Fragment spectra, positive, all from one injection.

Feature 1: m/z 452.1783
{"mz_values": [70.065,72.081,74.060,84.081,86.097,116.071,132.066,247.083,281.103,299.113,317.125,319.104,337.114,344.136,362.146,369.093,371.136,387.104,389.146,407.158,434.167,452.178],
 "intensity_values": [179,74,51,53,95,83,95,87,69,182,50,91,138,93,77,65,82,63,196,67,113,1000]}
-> Best ion formula, uncertain: C19H26N5O8+. Confidence 0.63. tR 2.0 min.
Peaks: 70.065: C4H8N+; 72.081: C4H10N+; 74.060: C3H8NO+; 84.081: C5H10N+; 86.097: C5H12N+; 116.071: C5H10NO2+; 132.066: C5H10NO3+; 247.083: C11H11N4O3+; 281.103: C14H17O6+; 317.125: C15H17N4O4+; 319.104: C14H15N4O5+; 337.114: C14H17N4O6+; 344.136: C16H18N5O4+; 362.146: C16H20N5O5+ loss of C3H6O3; 369.093: C13H15N5O8+•; 371.136: C18H19N4O5+ loss of CH7NO3; 389.146: C18H21N4O6+ loss of CH5NO2; 407.158: C18H23N4O7+ loss of CH3NO; 434.167: C19H24N5O7+ loss of H2O; 452.178: C19H26N5O8+ precursor

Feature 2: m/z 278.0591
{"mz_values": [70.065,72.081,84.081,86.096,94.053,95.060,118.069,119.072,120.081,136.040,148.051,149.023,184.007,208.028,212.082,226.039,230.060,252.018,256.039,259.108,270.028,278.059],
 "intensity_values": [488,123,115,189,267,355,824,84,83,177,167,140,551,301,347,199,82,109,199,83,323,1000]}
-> Ion C12H12N3O3S+, likely [M+H]+ of C12H11N3O3S; structure open. A better scan would help confirm this. Confidence 0.73. tR 2.1 min.
Peaks: 70.065: C4H8N+; 94.053: C5H6N2+•; 95.060: C5H7N2+; 120.081: C8H10N+; 136.040: C7H6NO2+; 148.051: C7H6N3O+; 149.023: C8H5O3+; 184.007: C7H6NO3S+ loss of C5H6N2; 212.082: C12H10N3O+ loss of H2O2S; 278.059: C12H12N3O3S+ precursor
Ranked candidates for C12H11N3O3S [M+H]+: 15% N-[4-(pyridin-2-ylsulfamoyl)phenyl]formamide, O=CNc1ccc(S(=O)(=O)Nc2ccccn2)cc1 (in silico); 85% something else

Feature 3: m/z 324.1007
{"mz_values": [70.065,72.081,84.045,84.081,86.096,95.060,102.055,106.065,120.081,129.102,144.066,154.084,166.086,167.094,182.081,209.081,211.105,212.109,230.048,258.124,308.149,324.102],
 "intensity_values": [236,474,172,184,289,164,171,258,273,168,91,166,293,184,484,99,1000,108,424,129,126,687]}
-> By mass alone: 144.066 C6H10NO3+, 129.102 C6H13N2O+, 120.081 C8H10N+, 106.065 C7H8N+, 102.055 C4H8NO2+, 95.060 C5H7N2+, 86.096 C5H12N+, 84.081 C5H10N+, 84.045 C4H6NO+, 72.081 C4H10N+, 70.065 C4H8N+. Possible markers: 120.081 (phenylalanine immonium), 86.096 (leucine or isoleucine immonium), 84.081 (lysine or pipecolate immonium). tR 2.1 min.

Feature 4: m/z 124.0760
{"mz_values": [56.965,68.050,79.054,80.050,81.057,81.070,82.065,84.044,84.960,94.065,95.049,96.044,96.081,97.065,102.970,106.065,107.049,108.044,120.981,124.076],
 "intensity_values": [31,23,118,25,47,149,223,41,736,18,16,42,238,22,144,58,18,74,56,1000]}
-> The ion is C7H10NO+. tR 2.2 min.

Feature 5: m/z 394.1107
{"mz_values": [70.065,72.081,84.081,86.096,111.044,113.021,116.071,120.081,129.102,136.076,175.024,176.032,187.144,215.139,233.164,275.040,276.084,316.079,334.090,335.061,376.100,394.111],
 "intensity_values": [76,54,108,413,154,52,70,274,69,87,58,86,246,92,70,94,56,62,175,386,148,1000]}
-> Neutral losses: H2O to 376.100, C2H4O2 to 334.090. By mass alone: 136.076 C8H10NO+, 129.102 C6H13N2O+, 120.081 C8H10N+, 116.071 C5H10NO2+, 111.044 C6H7O2+, 86.096 C5H12N+, 84.081 C5H10N+, 72.081 C4H10N+, 70.065 C4H8N+. Possible markers: 136.076 (tyrosine immonium), 120.081 (phenylalanine immonium), 86.096 (leucine or isoleucine immonium). Tentative formulas, best first: C14H24N3O6S2+ (score 0.21, explains 96%). tR 2.2 min.

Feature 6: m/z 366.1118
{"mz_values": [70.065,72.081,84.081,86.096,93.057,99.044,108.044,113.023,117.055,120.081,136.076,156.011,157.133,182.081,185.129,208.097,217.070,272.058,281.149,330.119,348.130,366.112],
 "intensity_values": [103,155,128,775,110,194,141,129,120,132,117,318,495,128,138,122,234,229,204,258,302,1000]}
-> Ion C16H20N3O5S+, likely [M+H]+ of C16H19N3O5S; structure open. A better scan would help confirm this. Confidence 0.78. tR 2.2 min.
Peaks: 70.065: C4H8N+; 72.081: C4H10N+; 84.081: C5H10N+; 86.096: C5H12N+; 93.057: C6H7N+•; 99.044: C5H7O2+; 108.044: C6H6NO+; 113.023: C5H5O3+; 117.055: C5H9O3+; 120.081: C8H10N+; 136.076: C8H10NO+; 156.011: C6H6NO2S+; 182.081: C9H12NO3+; 208.097: C11H14NO3+; 217.070: C7H11N3O5+•; 272.058: C11H14NO5S+ loss of C5H6N2; 366.112: C16H20N3O5S+ precursor
Ranked candidates for C16H19N3O5S [M+H]+: 13% amoxicillin diketopiperazine, CC1(C)SC(C2NC(=O)C(c3ccc(O)cc3)NC2=O)NC1C(=O)O; 87% something else

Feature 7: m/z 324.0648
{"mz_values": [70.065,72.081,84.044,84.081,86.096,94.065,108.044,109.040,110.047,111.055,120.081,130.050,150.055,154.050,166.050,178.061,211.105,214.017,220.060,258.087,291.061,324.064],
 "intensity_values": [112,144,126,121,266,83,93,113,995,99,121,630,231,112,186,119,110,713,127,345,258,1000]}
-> By mass alone: 154.050 C7H8NO3+, 150.055 C8H8NO2+, 130.050 C5H8NO3+, 120.081 C8H10N+, 111.055 C5H7N2O+, 109.040 C5H5N2O+, 108.044 C6H6NO+, 94.065 C6H8N+, 86.096 C5H12N+, 84.081 C5H10N+, 84.044 C4H6NO+, 72.081 C4H10N+, 70.065 C4H8N+. Possible markers: 86.096 (leucine or isoleucine immonium). Tentative formulas, best first: C13H14N3O5S+ (score 0.26, explains 87%). tR 2.2 min.

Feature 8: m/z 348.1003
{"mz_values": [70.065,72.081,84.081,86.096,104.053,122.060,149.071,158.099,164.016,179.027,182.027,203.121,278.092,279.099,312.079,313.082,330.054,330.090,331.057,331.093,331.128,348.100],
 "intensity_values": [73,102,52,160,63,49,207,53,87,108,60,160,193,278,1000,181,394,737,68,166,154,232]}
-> Neutral losses: H2O to 330.090, 2 H2O to 312.079. By mass alone: 86.096 C5H12N+, 84.081 C5H10N+, 72.081 C4H10N+, 70.065 C4H8N+. Possible markers: 86.096 (leucine or isoleucine immonium). tR 2.3 min.

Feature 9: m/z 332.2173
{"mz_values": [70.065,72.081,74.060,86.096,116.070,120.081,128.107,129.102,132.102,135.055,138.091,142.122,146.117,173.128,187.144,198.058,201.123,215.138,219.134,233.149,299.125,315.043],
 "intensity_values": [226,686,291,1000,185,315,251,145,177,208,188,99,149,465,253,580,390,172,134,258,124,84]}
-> Ion C15H30N3O5+, likely [M+H]+ of C15H29N3O5; structure open. Confidence 0.95. tR 2.3 min.
Peaks: 70.065: C4H8N+; 72.081: C4H10N+; 74.060: C3H8NO+; 86.096: C5H12N+; 116.070: C5H10NO2+; 120.081: C8H10N+; 128.107: C7H14NO+; 129.102: C6H13N2O+; 132.102: C6H14NO2+; 135.055: C7H7N2O+; 138.091: C8H12NO+; 142.122: C8H16NO+; 146.117: C7H16NO2+; 173.128: C8H17N2O2+; 187.144: C9H19N2O2+; 201.123: C9H17N2O3+; 219.134: C9H19N2O4+
Ranked candidates for C15H29N3O5 [M+H]+: 7% Leu-Thr-Val, CC(C)CC(N)C(=O)NC(C(=O)NC(C(=O)O)C(C)C)C(C)O; 7% Val-Thr-Leu, CC(C)CC(NC(=O)C(NC(=O)C(N)C(C)C)C(C)O)C(=O)O; 86% something else

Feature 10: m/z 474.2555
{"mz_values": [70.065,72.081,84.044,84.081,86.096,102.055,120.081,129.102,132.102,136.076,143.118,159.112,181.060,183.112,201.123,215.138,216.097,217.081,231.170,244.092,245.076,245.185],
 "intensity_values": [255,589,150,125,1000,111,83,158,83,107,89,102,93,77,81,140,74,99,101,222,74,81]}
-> Ion C20H36N5O8+, likely [M+H]+ of C20H35N5O8; structure open. A better scan would help confirm this. Confidence 0.85. tR 2.3 min.
Peaks: 70.065: C4H8N+; 72.081: C4H10N+; 84.044: C4H6NO+; 84.081: C5H10N+; 86.096: C5H12N+; 102.055: C4H8NO2+; 120.081: C8H10N+; 129.102: C6H13N2O+; 132.102: C6H14NO2+; 136.076: C8H10NO+; 143.118: C7H15N2O+; 159.112: C7H15N2O2+; 181.060: C8H9N2O3+; 183.112: C9H15N2O2+; 201.123: C9H17N2O3+

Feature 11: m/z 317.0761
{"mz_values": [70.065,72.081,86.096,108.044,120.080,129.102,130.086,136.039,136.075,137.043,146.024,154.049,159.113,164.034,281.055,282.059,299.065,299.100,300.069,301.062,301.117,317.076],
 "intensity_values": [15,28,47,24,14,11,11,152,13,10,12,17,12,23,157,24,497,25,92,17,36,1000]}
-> Neutral losses: H2O to 299.065, 2 H2O to 281.055. By mass alone: 136.039 C7H6NO2+, 86.096 C5H12N+, 72.081 C4H10N+. Tentative formulas, best first: C16H14FN2O2S+ (score 0.23, explains 65%). tR 2.3 min.

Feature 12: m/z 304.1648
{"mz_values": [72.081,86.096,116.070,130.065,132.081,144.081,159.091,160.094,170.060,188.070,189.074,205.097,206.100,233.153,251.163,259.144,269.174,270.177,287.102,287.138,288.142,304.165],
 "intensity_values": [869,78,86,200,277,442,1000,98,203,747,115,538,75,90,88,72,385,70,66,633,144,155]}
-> Likely Val-trp, CC(C)C(N)C(=O)NC(Cc1c[nH]c2ccccc12)C(=O)O or a close isomer (C16H21N3O3, [M+H]+). Class: Carboxylic acids and derivatives. Confidence 0.73. tR 2.3 min.
Peaks: 72.081: C4H10N+; 86.096: C5H12N+; 116.070: C5H10NO2+; 130.065: C9H8N+; 132.081: C9H10N+; 144.081: C10H10N+; 159.091: C10H11N2+; 170.060: C11H8NO+; 188.070: C11H10NO2+; 205.097: C11H13N2O2+ loss of C5H9NO; 304.165: C16H22N3O3+ precursor
Ranked candidates for C16H21N3O3 [M+H]+: 73% Val-trp, CC(C)C(N)C(=O)NC(Cc1c[nH]c2ccccc12)C(=O)O; 4% tryptophylvaline, CC(C)C(NC(=O)C(N)Cc1c[nH]c2ccccc12)C(=O)O; 3% 2-(2-aminopentanoylamino)-3-(1H-indol-3-yl)propanoic acid, CCCC(N)C(=O)NC(Cc1c[nH]c2ccccc12)C(=O)O; 20% something else

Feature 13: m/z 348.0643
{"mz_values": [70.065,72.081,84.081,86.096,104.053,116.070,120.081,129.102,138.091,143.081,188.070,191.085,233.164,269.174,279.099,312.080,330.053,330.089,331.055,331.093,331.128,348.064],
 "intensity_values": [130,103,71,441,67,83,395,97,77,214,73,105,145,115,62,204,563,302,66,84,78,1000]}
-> Neutral losses: H2O to 330.053. By mass alone: 143.081 C6H11N2O2+, 138.091 C8H12NO+, 129.102 C6H13N2O+, 120.081 C8H10N+, 86.096 C5H12N+, 84.081 C5H10N+, 72.081 C4H10N+, 70.065 C4H8N+. Possible markers: 120.081 (phenylalanine immonium), 86.096 (leucine or isoleucine immonium), 70.065 (proline immonium). tR 2.3 min.

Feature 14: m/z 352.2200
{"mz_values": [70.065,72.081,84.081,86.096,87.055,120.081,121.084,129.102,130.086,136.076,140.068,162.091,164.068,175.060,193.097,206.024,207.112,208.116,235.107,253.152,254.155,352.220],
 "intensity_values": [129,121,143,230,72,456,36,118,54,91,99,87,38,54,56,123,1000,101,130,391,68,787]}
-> Ion C16H31N3NaO4+, likely [M+Na]+ of C16H31N3O4; structure open. tR 2.3 min.

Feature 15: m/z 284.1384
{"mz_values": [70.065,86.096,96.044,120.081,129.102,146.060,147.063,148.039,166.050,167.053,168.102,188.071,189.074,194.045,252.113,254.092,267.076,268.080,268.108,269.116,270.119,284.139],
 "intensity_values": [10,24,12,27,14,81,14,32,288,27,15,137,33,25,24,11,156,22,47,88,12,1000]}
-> By mass alone: 120.081 C8H10N+, 86.096 C5H12N+. tR 2.4 min.

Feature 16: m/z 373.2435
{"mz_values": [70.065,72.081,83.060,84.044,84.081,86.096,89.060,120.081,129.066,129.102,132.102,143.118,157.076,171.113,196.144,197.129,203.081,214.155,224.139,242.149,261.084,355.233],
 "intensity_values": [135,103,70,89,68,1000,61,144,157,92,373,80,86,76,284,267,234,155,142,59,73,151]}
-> [M+H]+ of C17H32N4O5; a weak lead is Gln-Leu-Ile, CCC(C)C(NC(=O)C(CC(C)C)NC(=O)C(N)CCC(N)=O)C(=O)O or something close to it. Confidence 0.52. tR 2.4 min.
Peaks: 70.065: C4H8N+; 72.081: C4H10N+; 83.060: C4H7N2+; 84.044: C4H6NO+; 84.081: C5H10N+; 86.096: C5H12N+; 120.081: C8H10N+; 129.066: C5H9N2O2+; 129.102: C6H13N2O+; 132.102: C6H14NO2+; 143.118: C7H15N2O+; 157.076: C10H9N2+; 171.113: C8H15N2O2+; 196.144: C10H18N3O+; 197.129: C10H17N2O2+; 203.081: C11H11N2O2+; 214.155: C10H20N3O2+; 242.149: C11H20N3O3+
Ranked candidates for C17H32N4O5 [M+H]+: 8% Gln-Ile-Leu, CCC(C)C(NC(=O)C(N)CCC(N)=O)C(=O)NC(CC(C)C)C(=O)O; 5% Gln-Leu-Ile, CCC(C)C(NC(=O)C(CC(C)C)NC(=O)C(N)CCC(N)=O)C(=O)O; 5% Gln-Leu-Leu, CC(C)CC(NC(=O)C(CC(C)C)NC(=O)C(N)CCC(N)=O)C(=O)O; 82% something else

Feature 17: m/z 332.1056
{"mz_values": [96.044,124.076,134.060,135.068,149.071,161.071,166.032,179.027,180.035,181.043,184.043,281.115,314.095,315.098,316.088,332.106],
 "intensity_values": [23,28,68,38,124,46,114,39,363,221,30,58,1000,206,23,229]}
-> Ion C16H18N3O3S+, likely [M+H]+ of C16H17N3O3S; structure open. tR 2.4 min.

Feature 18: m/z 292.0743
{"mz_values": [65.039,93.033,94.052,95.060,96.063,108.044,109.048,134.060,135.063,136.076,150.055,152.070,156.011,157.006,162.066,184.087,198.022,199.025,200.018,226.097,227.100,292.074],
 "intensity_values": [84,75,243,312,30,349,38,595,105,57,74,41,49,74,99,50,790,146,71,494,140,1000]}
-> [M+H]+ of C13H13N3O3S, probably CC(=O)Nc1ccc(S(=O)(=O)Nc2ccccn2)cc1. Class: Benzene and substituted derivatives. Confidence 0.82. tR 2.4 min.
Peaks: 65.039: C5H5+; 93.033: C6H5O+; 94.052: C5H6N2+•; 95.060: C5H7N2+ (*Nc1ccccn1); 108.044: C6H6NO+; 134.060: C8H8NO+ (*c1ccc(NC(C)=O)cc1); 136.076: C8H10NO+ (*c1ccc(NC(C)=O)cc1); 150.055: C8H8NO2+; 152.070: C8H10NO2+; 156.011: C6H6NO2S+; 157.006: C5H5N2O2S+ (*S(=O)(=O)Nc1ccccn1); 162.066: C8H8N3O+; 184.087: C11H10N3+; 198.022: C8H8NO3S+ (*S(=O)(=O)c1ccc(NC(C)=O)cc1); 200.018: C11H6NOS+ loss of C2H8N2O2; 292.074: C13H14N3O3S+ precursor
Ranked candidates for C13H13N3O3S [M+H]+: 82% CC(=O)Nc1ccc(S(=O)(=O)Nc2ccccn2)cc1; 18% something else

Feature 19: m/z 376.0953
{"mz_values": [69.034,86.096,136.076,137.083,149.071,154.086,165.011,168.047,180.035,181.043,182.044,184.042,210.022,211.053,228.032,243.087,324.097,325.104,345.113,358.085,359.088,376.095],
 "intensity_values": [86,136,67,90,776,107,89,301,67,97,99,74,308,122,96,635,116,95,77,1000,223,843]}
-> Best ion formula, uncertain: C17H18N3O5S+. tR 2.4 min.

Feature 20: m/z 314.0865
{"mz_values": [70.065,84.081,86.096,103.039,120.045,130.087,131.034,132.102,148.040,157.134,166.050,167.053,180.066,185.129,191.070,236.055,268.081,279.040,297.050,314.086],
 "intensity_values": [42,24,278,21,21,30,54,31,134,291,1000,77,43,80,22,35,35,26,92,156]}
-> [M+H]+ of C13H15NO8; a weak lead is CC(O)(CC(Nc1cc(C(=O)O)ccc1O)C(=O)O)C(=O)O or something close to it. Class: Carboxylic acids and derivatives. Confidence 0.59. tR 2.5 min.
Peaks: 70.065: C4H8N+; 86.096: C5H12N+; 131.034: C5H7O4+; 148.040: C8H6NO2+; 166.050: C8H8NO3+; 180.066: C9H10NO3+; 314.086: C13H16NO8+ precursor
Ranked candidates for C13H15NO8 [M+H]+: 36% CC(O)(CC(Nc1cc(C(=O)O)ccc1O)C(=O)O)C(=O)O; 64% something else

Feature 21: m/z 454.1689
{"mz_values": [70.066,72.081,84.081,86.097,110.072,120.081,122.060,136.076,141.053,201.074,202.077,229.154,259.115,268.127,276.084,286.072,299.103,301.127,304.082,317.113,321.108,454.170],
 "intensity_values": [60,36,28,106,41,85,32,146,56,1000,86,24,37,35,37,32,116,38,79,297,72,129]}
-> By mass alone: 136.076 C8H10NO+, 120.081 C8H10N+, 86.097 C5H12N+, 70.066 C4H8N+. tR 2.5 min.

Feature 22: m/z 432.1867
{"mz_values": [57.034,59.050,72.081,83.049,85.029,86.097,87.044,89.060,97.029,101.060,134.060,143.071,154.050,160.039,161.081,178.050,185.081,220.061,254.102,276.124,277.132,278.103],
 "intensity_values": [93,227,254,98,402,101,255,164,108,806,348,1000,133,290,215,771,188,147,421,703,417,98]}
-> Best ion formula, uncertain: C19H30NO10+. Confidence 0.70. tR 2.5 min.
Peaks: 57.034: C3H5O+; 59.050: C3H7O+; 72.081: C4H10N+; 83.049: C5H7O+; 85.029: C4H5O2+; 86.097: C5H12N+; 87.044: C4H7O2+; 89.060: C4H9O2+; 97.029: C5H5O2+; 101.060: C5H9O2+; 134.060: C8H8NO+; 143.071: C7H11O3+; 154.050: C7H8NO3+; 160.039: C9H6NO2+; 161.081: C7H13O4+; 178.050: C9H8NO3+; 185.081: C9H13O4+; 220.061: C11H10NO4+; 254.102: C12H16NO5+; 277.132: C15H19NO4+•

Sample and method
Organism: Homo sapiens
Acquired on: Q Exactive
Preparation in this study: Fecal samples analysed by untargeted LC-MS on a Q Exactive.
Material: feces
Clinical group: inflammatory bowel disease
Study: IBD Stool Samples Metabolomics
Tags: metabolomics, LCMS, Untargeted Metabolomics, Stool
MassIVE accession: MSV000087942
